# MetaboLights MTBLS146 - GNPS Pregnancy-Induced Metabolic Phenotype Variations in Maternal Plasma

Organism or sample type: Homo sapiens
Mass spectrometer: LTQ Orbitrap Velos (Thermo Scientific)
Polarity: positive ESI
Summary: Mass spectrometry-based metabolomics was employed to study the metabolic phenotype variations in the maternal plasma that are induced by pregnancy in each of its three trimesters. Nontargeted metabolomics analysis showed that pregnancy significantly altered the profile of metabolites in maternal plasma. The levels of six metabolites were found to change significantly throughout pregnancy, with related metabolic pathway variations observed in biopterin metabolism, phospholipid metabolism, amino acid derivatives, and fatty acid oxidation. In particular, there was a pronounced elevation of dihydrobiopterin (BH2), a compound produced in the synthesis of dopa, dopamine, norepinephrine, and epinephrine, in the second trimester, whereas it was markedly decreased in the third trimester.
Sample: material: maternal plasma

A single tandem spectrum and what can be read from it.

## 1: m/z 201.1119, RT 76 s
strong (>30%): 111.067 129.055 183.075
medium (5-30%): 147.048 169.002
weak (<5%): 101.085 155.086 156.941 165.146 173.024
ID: Tentative composition C10H17O4+. This scan alone may not settle the call.
